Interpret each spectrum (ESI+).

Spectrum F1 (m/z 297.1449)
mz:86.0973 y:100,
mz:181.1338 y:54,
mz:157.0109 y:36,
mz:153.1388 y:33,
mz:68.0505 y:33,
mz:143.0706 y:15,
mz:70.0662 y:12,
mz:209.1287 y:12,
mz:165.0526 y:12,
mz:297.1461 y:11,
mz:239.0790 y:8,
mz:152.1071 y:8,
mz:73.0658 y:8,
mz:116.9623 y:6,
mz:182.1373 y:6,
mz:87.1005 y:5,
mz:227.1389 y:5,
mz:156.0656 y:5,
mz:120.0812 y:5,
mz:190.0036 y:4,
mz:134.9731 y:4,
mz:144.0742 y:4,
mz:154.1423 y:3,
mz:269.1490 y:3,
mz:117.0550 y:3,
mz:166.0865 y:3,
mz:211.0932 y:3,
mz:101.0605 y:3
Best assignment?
Small ions: 153.1388 C9H17N2+, 86.0973 C5H12N+. Often a marker: 86.0973 (leucine or isoleucine immonium); isomers are possible. RT 211 s.

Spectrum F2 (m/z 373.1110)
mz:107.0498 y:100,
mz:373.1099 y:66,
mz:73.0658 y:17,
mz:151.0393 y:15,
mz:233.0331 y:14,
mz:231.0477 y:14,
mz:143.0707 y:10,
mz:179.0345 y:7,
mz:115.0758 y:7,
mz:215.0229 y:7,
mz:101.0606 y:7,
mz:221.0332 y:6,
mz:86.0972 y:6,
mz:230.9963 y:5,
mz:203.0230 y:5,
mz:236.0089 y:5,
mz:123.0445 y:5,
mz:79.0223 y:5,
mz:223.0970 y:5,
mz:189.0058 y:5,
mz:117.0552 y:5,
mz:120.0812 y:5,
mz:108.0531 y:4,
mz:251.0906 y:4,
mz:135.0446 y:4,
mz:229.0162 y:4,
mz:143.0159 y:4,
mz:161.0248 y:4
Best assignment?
Small ions: 115.0758 C6H11O2+, 107.0498 C7H7O+, 101.0606 C5H9O2+, 86.0972 C5H12N+. RT 209 s.

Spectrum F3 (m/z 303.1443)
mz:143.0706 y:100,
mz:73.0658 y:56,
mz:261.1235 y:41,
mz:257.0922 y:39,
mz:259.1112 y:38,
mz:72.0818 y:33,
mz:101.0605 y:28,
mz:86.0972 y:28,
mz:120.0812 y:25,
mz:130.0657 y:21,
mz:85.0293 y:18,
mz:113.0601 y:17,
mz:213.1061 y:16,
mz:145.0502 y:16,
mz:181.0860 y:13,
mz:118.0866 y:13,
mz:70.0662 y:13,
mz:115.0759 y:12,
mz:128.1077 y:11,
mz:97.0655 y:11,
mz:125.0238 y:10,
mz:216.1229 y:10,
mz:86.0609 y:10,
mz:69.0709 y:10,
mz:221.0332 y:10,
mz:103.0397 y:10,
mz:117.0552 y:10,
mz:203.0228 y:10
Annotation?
Small ions: 145.0502 C6H9O4+, 130.0657 C9H8N+, 128.1077 C7H14NO+, 125.0238 C6H5O3+, 120.0812 C8H10N+, 118.0866 C5H12NO2+, 117.0552 C5H9O3+, 115.0759 C6H11O2+, 113.0601 C6H9O2+, 103.0397 C4H7O3+, 101.0605 C5H9O2+, 97.0655 C6H9O+, 86.0972 C5H12N+, 86.0609 C4H8NO+, 85.0293 C4H5O2+. Often a marker: 130.0657 (indole methylene), 120.0812 (phenylalanine immonium), 86.0972 (leucine or isoleucine immonium); isomers are possible. RT 210 s.

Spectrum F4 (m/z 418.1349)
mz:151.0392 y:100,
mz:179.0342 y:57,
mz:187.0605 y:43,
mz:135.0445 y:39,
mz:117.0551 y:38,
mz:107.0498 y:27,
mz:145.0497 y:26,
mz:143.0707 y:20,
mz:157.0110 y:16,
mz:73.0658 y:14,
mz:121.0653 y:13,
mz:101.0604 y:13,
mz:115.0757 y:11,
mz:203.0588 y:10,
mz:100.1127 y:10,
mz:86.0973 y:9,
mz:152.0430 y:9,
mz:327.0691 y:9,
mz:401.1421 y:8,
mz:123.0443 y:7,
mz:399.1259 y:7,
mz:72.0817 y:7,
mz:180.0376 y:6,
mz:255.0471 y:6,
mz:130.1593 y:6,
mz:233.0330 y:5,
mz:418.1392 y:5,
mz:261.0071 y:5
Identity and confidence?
Formula candidates: C17H24NO11+, score 0.73. Under C17H24NO11+: assigned ions: 187.0605 C8H11O5+, 179.0342 C9H7O4+, 151.0392 C8H7O3+, 145.0497 C6H9O4+, 135.0445 C8H7O2+, 123.0443 C7H7O2+, 121.0653 C8H9O+, 117.0551 C5H9O3+, 115.0757 C6H11O2+, 107.0498 C7H7O+, 101.0604 C5H9O2+, 73.0658 C4H9O+. RT 211 s.

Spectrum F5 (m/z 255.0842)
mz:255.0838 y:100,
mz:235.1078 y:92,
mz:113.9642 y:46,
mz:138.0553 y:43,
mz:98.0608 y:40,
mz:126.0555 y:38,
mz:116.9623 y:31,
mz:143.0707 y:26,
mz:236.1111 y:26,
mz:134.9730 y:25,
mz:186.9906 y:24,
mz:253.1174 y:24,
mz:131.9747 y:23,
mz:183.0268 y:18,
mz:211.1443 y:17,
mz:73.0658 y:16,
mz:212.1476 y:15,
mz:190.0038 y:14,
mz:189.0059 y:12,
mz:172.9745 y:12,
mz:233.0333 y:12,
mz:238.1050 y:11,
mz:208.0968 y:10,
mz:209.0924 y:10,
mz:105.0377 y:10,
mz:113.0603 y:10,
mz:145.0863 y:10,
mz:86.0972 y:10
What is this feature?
Small ions: 145.0863 C7H13O3+, 138.0553 C7H8NO2+, 126.0555 C6H8NO2+, 113.0603 C6H9O2+, 98.0608 C5H8NO+. RT 208 s.

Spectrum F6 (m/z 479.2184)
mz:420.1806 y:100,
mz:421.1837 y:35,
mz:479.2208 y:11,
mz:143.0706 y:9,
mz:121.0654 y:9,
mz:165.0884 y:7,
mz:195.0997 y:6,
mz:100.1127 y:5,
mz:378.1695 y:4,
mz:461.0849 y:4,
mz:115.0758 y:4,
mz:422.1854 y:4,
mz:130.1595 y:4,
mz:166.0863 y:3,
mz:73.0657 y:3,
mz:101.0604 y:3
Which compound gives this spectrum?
Small ions: 121.0654 C8H9O+. RT 212 s.

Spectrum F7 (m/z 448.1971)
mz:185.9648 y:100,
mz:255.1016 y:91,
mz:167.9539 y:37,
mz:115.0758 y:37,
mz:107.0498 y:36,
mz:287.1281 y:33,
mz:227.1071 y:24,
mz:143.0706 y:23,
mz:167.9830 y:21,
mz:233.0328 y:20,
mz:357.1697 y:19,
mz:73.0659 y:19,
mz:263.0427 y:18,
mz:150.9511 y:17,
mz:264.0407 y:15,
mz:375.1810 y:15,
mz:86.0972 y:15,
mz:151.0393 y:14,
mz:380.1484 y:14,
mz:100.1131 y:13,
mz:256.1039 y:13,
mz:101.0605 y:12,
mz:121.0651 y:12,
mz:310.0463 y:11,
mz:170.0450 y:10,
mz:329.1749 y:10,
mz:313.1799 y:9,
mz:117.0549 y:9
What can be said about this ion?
Small ions: 121.0651 C8H9O+, 117.0549 C5H9O3+, 115.0758 C6H11O2+, 107.0498 C7H7O+, 101.0605 C5H9O2+, 100.1131 C6H14N+, 86.0972 C5H12N+. RT 210 s.

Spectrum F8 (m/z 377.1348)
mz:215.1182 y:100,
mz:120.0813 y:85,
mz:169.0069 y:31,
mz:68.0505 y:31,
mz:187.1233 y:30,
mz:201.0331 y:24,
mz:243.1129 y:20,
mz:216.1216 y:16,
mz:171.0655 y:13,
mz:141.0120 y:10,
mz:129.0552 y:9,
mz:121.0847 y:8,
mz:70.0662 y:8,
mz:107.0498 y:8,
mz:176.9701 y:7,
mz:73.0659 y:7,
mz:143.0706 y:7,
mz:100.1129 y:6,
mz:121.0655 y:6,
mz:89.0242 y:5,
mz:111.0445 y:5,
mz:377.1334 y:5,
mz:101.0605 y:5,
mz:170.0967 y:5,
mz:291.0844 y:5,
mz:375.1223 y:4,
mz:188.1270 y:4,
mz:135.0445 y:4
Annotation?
Small ions: 129.0552 C6H9O3+, 121.0655 C8H9O+, 120.0813 C8H10N+, 107.0498 C7H7O+, 100.1129 C6H14N+. Often a marker: 120.0813 (phenylalanine immonium); isomers are possible. RT 211 s.

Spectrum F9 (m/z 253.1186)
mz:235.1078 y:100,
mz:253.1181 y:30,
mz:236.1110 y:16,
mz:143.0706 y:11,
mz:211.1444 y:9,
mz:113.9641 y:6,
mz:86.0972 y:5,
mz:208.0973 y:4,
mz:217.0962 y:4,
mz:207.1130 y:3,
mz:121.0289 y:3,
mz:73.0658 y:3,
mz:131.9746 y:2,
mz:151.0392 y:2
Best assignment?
Formula candidates: C12H17N2O4+, score 0.89. The first would be C12H16N2O4 as [M+H]+. Under C12H17N2O4+: peaks explained: 235.1078 C12H15N2O3+, 208.0973 C11H14NO3+, 86.0972 C5H12N+. RT 209 s.

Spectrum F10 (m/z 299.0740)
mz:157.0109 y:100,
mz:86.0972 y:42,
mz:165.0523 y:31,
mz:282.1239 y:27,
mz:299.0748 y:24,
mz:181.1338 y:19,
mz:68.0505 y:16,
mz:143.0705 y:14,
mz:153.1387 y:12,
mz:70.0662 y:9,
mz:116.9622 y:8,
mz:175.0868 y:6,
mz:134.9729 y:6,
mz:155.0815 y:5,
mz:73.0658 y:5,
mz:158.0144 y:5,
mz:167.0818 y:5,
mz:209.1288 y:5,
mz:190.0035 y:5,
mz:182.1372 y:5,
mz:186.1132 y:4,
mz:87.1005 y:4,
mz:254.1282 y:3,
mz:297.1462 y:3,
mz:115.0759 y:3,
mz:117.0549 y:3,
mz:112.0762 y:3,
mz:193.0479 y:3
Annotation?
Small ions: 86.0972 C5H12N+. Often a marker: 86.0972 (leucine or isoleucine immonium); isomers are possible. RT 207 s.

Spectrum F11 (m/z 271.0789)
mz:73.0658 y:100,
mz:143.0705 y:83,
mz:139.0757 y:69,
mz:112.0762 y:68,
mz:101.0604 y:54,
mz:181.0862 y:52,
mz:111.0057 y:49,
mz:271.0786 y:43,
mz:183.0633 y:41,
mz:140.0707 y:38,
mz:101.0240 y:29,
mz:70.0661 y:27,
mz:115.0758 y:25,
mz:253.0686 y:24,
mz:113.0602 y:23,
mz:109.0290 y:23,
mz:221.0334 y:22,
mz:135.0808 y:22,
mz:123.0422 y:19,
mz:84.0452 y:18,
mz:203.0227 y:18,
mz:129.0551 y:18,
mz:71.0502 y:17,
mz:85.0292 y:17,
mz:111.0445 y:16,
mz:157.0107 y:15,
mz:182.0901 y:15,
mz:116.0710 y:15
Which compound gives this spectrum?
Precursor loses H2O to 253.0686. Small ions: 129.0551 C6H9O3+, 116.0710 C5H10NO2+, 115.0758 C6H11O2+, 113.0602 C6H9O2+, 112.0762 C6H10NO+, 111.0445 C6H7O2+, 109.0290 C6H5O2+, 101.0604 C5H9O2+, 101.0240 C4H5O3+, 85.0292 C4H5O2+, 84.0452 C4H6NO+. Often a marker: 84.0452 (glutamate or glutamine fragment); isomers are possible. RT 207 s.

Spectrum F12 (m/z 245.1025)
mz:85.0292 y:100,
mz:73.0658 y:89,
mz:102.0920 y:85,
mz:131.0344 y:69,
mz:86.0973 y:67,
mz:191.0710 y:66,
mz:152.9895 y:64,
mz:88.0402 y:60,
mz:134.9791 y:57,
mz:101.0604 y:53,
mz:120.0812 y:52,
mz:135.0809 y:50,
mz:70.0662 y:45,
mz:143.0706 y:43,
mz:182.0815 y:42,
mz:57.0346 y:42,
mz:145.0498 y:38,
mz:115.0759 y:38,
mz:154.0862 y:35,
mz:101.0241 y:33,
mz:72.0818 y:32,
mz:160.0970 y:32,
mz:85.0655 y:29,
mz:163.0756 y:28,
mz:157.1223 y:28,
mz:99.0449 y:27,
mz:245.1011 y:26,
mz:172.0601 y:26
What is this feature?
Precursor loses 3 H2O to 191.0710, C6H10O4 to 99.0449. Small ions: 135.0809 C9H11O+, 131.0344 C5H7O4+, 120.0812 C8H10N+, 115.0759 C6H11O2+, 102.0920 C5H12NO+, 101.0604 C5H9O2+, 101.0241 C4H5O3+, 99.0449 C5H7O2+, 88.0402 C3H6NO2+, 86.0973 C5H12N+, 85.0655 C5H9O+, 85.0292 C4H5O2+. Often a marker: 120.0812 (phenylalanine immonium), 86.0973 (leucine or isoleucine immonium); isomers are possible. RT 212 s.

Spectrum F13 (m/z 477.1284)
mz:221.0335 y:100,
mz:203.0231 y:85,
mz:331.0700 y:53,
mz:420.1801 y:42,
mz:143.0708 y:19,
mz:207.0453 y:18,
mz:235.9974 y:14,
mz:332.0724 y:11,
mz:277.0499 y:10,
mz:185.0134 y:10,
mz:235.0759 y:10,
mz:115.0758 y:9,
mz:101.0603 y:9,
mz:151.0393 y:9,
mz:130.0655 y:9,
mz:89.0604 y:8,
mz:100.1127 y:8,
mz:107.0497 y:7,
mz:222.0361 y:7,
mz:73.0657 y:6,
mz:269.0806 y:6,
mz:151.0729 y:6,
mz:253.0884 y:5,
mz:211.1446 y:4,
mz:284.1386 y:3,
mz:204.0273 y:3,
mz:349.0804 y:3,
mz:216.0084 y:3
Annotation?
Small ions: 130.0655 C9H8N+, 115.0758 C6H11O2+, 107.0497 C7H7O+, 101.0603 C5H9O2+, 100.1127 C6H14N+, 89.0604 C4H9O2+, 73.0657 C4H9O+. RT 206 s.

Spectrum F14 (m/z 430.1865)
mz:255.1016 y:100 annotation:C16H15O3+,
mz:289.0592 y:77 annotation:C14H11NO6+•,
mz:149.0124 y:67,
mz:143.0706 y:63,
mz:291.0761 y:59,
mz:120.0813 y:56 annotation:C8H10N+,
mz:231.1133 y:56,
mz:115.0760 y:46 annotation:C6H11O2+,
mz:73.0658 y:44 annotation:C4H9O+,
mz:287.1278 y:43 annotation:C17H19O4+,
mz:101.0607 y:40 annotation:C5H9O2+,
mz:86.0974 y:39 annotation:C5H12N+,
mz:87.0447 y:36 annotation:C4H7O2+,
mz:245.0688 y:35 annotation:C13H11NO4+•,
mz:164.0710 y:34 annotation:C9H10NO2+,
mz:347.0760 y:34,
mz:116.0715 y:30 annotation:C5H10NO2+,
mz:209.0927 y:29,
mz:227.1065 y:28 annotation:C15H15O2+,
mz:89.0607 y:28 annotation:C4H9O2+,
mz:191.0586 y:28 annotation:C10H9NO3+•,
mz:131.0023 y:26,
mz:170.0453 y:26 annotation:C7H8NO4+,
mz:167.0229 y:25,
mz:121.0656 y:24 annotation:C8H9O+,
mz:129.0555 y:24 annotation:C6H9O3+,
mz:273.0654 y:22,
mz:173.0129 y:21
Annotation?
Likely formula C23H27NO7 ([M+H]+, ion C23H28NO7+). A better scan would help confirm this. Confidence 0.74. RT 210 s.

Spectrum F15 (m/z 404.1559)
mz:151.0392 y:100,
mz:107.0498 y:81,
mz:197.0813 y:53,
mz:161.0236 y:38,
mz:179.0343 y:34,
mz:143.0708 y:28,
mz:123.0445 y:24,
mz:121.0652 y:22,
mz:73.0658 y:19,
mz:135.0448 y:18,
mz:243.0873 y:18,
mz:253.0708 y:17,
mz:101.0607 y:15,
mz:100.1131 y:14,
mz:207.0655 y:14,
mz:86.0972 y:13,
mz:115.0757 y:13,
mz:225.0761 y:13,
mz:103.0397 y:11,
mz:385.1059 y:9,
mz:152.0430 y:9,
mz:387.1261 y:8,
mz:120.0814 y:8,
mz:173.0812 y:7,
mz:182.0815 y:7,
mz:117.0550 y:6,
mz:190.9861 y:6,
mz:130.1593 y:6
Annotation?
Formula candidates: C17H26NO10+, score 0.48. Small ions: 130.1593 C8H20N+, 123.0445 C7H7O2+, 121.0652 C8H9O+, 120.0814 C8H10N+, 117.0550 C5H9O3+, 115.0757 C6H11O2+, 107.0498 C7H7O+, 103.0397 C4H7O3+, 101.0607 C5H9O2+, 100.1131 C6H14N+, 86.0972 C5H12N+. RT 212 s.

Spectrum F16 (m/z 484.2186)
mz:403.1756 y:100 annotation:C22H27O7+ (loss of CH7NO3),
mz:357.1701 y:79 annotation:C21H25O5+,
mz:375.1805 y:68 annotation:C21H27O6+,
mz:404.1780 y:27,
mz:385.1645 y:24 annotation:C22H25O6+ (loss of CH9NO4),
mz:358.1732 y:21,
mz:143.0708 y:20,
mz:376.1847 y:15,
mz:329.1756 y:14 annotation:C20H25O4+,
mz:313.1797 y:13 annotation:C20H25O3+,
mz:359.1845 y:13,
mz:70.0661 y:12,
mz:86.0973 y:11,
mz:339.1599 y:10 annotation:C21H23O4+,
mz:315.1595 y:9 annotation:C19H23O4+,
mz:101.0607 y:8 annotation:C5H9O2+,
mz:211.1446 y:8,
mz:115.0759 y:8 annotation:C6H11O2+,
mz:254.0994 y:8,
mz:73.0657 y:7 annotation:C4H9O+,
mz:386.1683 y:7,
mz:253.1405 y:4,
mz:117.0549 y:4,
mz:311.1641 y:4,
mz:269.1544 y:4,
mz:151.0729 y:4,
mz:327.0938 y:3,
mz:187.0608 y:3
Annotation?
Tentative composition C23H34NO10+. The call may need more than this one scan. Confidence 0.58. RT 209 s.

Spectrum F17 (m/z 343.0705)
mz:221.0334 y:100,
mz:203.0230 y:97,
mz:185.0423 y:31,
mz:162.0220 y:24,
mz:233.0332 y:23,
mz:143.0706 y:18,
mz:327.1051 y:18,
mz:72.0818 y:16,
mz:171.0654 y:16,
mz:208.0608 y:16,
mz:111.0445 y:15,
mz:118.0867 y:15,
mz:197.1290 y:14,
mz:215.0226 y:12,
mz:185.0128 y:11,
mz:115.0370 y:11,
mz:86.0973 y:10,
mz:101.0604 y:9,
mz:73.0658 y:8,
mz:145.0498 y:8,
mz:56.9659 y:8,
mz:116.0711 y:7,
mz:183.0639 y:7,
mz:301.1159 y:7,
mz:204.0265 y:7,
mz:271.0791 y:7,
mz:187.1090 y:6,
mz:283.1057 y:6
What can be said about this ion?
Small ions: 118.0867 C5H12NO2+, 116.0711 C5H10NO2+, 111.0445 C6H7O2+, 101.0604 C5H9O2+, 86.0973 C5H12N+. RT 207 s.

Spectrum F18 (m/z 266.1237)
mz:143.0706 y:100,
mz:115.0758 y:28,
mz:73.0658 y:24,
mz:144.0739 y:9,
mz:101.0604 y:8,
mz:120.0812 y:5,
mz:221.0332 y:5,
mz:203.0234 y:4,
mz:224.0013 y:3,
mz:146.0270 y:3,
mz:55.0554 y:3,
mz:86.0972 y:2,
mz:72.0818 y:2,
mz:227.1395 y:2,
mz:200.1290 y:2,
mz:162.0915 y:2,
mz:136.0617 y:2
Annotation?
Formula candidates: C10H20NO7+, score 0.54. Under C10H20NO7+: peaks explained: 115.0758 C6H11O2+, 101.0604 C5H9O2+, 73.0658 C4H9O+. RT 208 s.

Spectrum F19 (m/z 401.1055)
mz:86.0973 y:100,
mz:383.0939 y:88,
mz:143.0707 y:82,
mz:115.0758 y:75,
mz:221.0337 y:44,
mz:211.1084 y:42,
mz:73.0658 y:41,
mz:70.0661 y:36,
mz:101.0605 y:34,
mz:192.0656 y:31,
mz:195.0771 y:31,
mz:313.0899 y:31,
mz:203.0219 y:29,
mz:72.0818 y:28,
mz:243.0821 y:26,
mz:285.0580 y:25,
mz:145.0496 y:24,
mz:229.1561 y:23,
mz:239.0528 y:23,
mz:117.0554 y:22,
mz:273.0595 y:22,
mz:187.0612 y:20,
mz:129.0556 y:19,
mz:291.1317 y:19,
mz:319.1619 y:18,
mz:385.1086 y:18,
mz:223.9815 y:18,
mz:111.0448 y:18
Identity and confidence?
Precursor loses C6H10O5 to 239.0528. Small ions: 129.0556 C6H9O3+, 117.0554 C5H9O3+, 115.0758 C6H11O2+, 111.0448 C6H7O2+, 101.0605 C5H9O2+, 86.0973 C5H12N+. Often a marker: 86.0973 (leucine or isoleucine immonium); isomers are possible. RT 207 s.

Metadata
Source: Fusarium fujikuroi
Acquired on: Q Exactive
Medium: high-nitrogen ICI medium (60 mM NH4NO3)
Material: culture extract
Treatment: conditioned medium of R. solanacearum GMI1000 (ralsolamycin producer)
Project: Fusarium
